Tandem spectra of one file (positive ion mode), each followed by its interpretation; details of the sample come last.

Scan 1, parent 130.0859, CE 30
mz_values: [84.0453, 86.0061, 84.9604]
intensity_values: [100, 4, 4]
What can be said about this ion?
Ion C6H12NO2+, likely [M+H]+ of C6H11NO2; structure open. tR 2.6 min.
Peak assignments: 84.0453 C4H6NO+ loss of C2H6O

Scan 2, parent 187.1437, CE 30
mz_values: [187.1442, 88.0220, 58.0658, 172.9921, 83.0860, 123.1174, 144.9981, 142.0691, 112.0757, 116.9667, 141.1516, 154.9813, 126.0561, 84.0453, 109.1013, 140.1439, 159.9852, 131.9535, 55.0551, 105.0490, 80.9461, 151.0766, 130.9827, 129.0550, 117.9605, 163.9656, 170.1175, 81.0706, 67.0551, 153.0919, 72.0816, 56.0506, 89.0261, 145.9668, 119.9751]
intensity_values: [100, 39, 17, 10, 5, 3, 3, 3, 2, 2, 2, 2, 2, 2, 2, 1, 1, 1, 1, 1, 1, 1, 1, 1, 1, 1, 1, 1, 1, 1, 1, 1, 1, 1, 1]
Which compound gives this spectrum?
Tentative composition C9H19N2O2+. tR 2.9 min.

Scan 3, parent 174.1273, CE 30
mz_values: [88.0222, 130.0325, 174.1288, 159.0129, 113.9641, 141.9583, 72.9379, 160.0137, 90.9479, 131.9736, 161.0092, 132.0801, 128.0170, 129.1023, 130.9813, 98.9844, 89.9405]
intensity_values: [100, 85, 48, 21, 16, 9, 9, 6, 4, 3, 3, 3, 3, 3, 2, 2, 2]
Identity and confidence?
Tentative composition C12H16N+. The call may need more than this one scan. Some main peaks are unassigned, so the spectrum may be mixed. The spectrum may be mixed. tR 3.1 min.

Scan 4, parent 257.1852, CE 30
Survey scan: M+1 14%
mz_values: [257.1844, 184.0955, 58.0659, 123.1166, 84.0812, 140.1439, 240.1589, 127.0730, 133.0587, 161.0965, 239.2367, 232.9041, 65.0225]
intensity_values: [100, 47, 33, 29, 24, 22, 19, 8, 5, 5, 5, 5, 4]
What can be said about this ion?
By mass alone: 140.1439 C9H18N+, 84.0812 C5H10N+. Possible markers: 84.0812 (lysine or pipecolate immonium). No formula scored well. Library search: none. tR 3.6 min.

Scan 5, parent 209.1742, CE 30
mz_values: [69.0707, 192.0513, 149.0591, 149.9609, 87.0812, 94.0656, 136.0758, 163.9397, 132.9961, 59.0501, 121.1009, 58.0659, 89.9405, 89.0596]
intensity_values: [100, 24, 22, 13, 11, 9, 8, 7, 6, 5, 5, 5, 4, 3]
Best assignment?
Tentative composition C10H25O4+. tR 3.6 min.
Peak assignments: 59.0501 C3H7O+ loss of C7H18O3; 69.0707 C5H9+ loss of C5H16O4; 87.0812 C5H11O+ loss of C5H14O3; 121.1009 C9H13+ loss of CH12O4

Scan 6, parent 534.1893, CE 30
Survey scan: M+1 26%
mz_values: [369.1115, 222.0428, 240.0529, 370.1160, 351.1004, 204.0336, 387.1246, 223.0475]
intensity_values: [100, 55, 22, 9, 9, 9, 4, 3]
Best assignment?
Ranked ion formulas (unconfirmed): C25H32N3O8S+ 0.26. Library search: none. tR 3.9 min.

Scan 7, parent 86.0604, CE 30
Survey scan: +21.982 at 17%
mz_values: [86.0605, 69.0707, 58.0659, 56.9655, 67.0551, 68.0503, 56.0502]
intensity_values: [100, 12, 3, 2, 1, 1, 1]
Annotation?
Losses from the precursor: H2O to 68.0503, CO to 58.0659, CH2O to 56.0502. By mass alone: 56.0502 C3H6N+. No formula scored well. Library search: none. tR 4.0 min.

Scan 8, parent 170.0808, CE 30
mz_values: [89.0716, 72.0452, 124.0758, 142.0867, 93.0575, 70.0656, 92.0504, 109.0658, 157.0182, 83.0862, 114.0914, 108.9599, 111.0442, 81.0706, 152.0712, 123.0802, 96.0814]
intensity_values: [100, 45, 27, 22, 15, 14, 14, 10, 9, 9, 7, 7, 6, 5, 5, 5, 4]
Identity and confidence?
The ion is C8H12NO3+. tR 4.6 min.
Peak assignments: 70.0656 C4H8N+ loss of C4H4O3; 72.0452 C3H6NO+ loss of C5H6O2; 81.0706 C6H9+ loss of C2H3NO3; 83.0862 C6H11+ loss of C2HNO3; 92.0504 C6H6N+ loss of C2H6O3; 93.0575 C6H7N+•; 96.0814 C6H10N+ loss of C2H2O3; 109.0658 C7H9O+ loss of CH3NO2; 111.0442 C6H7O2+ loss of C2H5NO; 114.0914 C6H12NO+ loss of C2O2; 124.0758 C7H10NO+ loss of CH2O2; 142.0867 C7H12NO2+ loss of CO; 152.0712 C8H10NO2+ loss of H2O

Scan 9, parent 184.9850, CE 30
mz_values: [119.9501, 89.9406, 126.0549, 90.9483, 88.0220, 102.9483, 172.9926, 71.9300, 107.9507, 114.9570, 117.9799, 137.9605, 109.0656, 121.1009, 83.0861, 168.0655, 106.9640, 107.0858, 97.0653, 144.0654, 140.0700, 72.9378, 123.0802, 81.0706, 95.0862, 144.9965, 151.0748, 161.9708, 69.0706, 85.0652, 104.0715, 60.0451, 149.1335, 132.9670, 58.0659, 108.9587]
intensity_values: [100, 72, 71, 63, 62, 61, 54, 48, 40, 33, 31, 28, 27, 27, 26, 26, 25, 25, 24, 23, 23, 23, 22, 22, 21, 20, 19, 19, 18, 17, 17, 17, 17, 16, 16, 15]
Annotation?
No formula scored well. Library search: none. The spectrum may be mixed. tR 4.7 min.

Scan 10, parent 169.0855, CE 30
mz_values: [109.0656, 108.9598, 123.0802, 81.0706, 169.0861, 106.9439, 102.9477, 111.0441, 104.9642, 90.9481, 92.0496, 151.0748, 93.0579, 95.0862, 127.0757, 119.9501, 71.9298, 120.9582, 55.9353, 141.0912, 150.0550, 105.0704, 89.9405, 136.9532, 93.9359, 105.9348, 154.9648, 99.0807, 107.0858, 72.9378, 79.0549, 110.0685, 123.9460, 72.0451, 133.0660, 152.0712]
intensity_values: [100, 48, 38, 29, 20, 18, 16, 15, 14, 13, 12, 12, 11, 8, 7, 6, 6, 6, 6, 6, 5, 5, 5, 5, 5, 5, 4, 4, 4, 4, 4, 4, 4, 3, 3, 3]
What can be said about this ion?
Ion C9H13O3+, likely [M+H]+ of C9H12O3; structure open. tR 5.8 min.
Peak assignments: 79.0549 C6H7+ loss of C3H6O3; 81.0706 C6H9+ loss of C3H4O3; 95.0862 C7H11+ loss of C2H2O3; 99.0807 C6H11O+ loss of C3H2O2; 105.0704 C8H9+ loss of CH2O2 + H2O; 107.0858 C8H11+ loss of CH2O3; 109.0656 C7H9O+ loss of C2H4O2; 111.0441 C6H7O2+ loss of C3H6O; 123.0802 C8H11O+ loss of CH2O2; 127.0757 C7H11O2+ loss of C2H2O; 141.0912 C8H13O2+ loss of CO; 169.0861 C9H13O3+ (precursor)

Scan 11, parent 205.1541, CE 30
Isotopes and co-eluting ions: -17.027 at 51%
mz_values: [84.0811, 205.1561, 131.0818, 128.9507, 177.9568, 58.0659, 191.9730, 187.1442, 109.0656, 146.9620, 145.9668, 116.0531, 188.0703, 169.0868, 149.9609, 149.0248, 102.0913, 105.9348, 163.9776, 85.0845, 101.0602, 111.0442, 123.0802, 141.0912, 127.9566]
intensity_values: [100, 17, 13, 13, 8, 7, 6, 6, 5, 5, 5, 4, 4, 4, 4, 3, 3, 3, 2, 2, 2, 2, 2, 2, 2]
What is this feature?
Ion C9H21N2O3+, likely [M+H]+ of C9H20N2O3; structure open. tR 5.9 min.
Peak assignments: 58.0659 C3H8N+ loss of C6H13NO3; 84.0811 C5H10N+ loss of C4H11NO3; 109.0656 C7H9O+ loss of C2H12N2O2; 131.0818 C5H11N2O2+ loss of C4H10O; 187.1442 C9H19N2O2+ loss of H2O; 205.1561 C9H21N2O3+ (precursor)

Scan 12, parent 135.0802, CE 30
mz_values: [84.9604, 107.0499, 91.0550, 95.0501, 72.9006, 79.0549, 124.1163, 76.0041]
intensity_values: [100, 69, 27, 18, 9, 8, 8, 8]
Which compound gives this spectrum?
The ion is C9H11O+. tR 6.1 min.
Peak assignments: 79.0549 C6H7+ loss of C3H4O; 91.0550 C7H7+ loss of C2H4O; 95.0501 C6H7O+ loss of C3H4; 107.0499 C7H7O+ loss of C2H4
Possible structures for C9H10O [M+H]+ (probability): anol, CC=Cc1ccc(O)cc1: 0.12; none of these: 0.88

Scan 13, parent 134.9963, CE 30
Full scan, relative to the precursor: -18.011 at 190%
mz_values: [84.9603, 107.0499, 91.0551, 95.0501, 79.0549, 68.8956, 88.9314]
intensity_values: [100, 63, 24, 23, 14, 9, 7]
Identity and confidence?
No formula scored well. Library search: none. tR 6.5 min.

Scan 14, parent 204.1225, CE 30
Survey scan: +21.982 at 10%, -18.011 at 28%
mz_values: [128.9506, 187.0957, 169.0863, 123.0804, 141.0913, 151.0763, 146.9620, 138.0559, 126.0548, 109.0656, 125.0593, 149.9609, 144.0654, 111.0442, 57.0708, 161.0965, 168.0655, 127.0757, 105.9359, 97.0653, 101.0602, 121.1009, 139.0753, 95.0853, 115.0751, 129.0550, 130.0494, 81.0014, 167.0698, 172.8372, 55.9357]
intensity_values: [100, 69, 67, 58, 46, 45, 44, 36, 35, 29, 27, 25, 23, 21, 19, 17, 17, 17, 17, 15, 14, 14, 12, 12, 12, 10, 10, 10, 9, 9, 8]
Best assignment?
The ion is C9H18NO4+. tR 6.7 min.
Peak assignments: 57.0708 C4H9+ loss of C5H9NO4; 95.0853 C7H11+ loss of C2H7NO4; 97.0653 C6H9O+ loss of C3H9NO3; 101.0602 C5H9O2+ loss of C4H9NO2; 109.0656 C7H9O+ loss of C2H9NO3; 111.0442 C6H7O2+ loss of C3H11NO2; 115.0751 C6H11O2+ loss of C3H7NO2; 123.0804 C8H11O+ loss of CH7NO3; 125.0593 C7H9O2+ loss of C2H9NO2; 127.0757 C7H11O2+ loss of C2H7NO2; 129.0550 C6H9O3+ loss of C3H9NO; 139.0753 C8H11O2+ loss of CH7NO2; 141.0913 C8H13O2+ loss of CH5NO2; 151.0763 C9H11O2+ loss of 2 H2O + NH3; 169.0863 C9H13O3+ loss of H2O + NH3

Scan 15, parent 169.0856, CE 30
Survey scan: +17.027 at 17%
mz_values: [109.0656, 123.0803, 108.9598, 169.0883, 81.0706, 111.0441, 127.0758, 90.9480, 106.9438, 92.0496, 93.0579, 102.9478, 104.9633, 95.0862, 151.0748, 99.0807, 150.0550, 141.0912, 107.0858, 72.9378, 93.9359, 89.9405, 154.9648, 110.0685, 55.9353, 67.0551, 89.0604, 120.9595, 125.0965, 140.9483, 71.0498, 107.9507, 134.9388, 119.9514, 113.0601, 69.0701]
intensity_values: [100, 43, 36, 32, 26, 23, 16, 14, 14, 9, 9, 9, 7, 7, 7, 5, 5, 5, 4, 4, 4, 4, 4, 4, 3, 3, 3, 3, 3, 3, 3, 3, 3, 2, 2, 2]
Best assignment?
Ion C9H13O3+, likely [M+H]+ of C9H12O3; structure open. tR 6.7 min.
Peak assignments: 81.0706 C6H9+ loss of C3H4O3; 95.0862 C7H11+ loss of C2H2O3; 99.0807 C6H11O+ loss of C3H2O2; 107.0858 C8H11+ loss of CH2O3; 109.0656 C7H9O+ loss of C2H4O2; 111.0441 C6H7O2+ loss of C3H6O; 123.0803 C8H11O+ loss of CH2O2; 127.0758 C7H11O2+ loss of C2H2O; 141.0912 C8H13O2+ loss of CO; 169.0883 C9H13O3+ (precursor)
Possible structures for C9H12O3 [M+H]+ (probability): 3-methyl-2-(3-oxobutyl)-2H-furan-5-one, CC(=O)CCC1OC(=O)C=C1C: 0.21; 3,5-dimethyl-5-(2-oxopropyl)furan-2-one, CC(=O)CC1(C)C=C(C)C(=O)O1: 0.10; CC(=O)CCC1=C(C)COC1=O (in silico): 0.05; none of these: 0.64

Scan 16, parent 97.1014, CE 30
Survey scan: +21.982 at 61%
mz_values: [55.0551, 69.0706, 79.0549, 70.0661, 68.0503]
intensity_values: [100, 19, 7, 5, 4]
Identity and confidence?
Losses from the precursor: C2H4 to 69.0706, C3H6 to 55.0551. By mass alone: 69.0706 C5H9+. No formula scored well. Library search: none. tR 6.8 min.

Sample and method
Species: Homo sapiens
Mass spectrometer: Agilent 6545 QTOF
Preparation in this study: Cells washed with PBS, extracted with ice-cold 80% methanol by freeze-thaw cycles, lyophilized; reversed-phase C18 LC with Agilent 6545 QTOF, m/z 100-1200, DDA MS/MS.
Strain: MDA-MB-231
Extract: 80% methanol
Genotype: KDM2B knockdown (shKDM2B)
Material: breast cancer cells
This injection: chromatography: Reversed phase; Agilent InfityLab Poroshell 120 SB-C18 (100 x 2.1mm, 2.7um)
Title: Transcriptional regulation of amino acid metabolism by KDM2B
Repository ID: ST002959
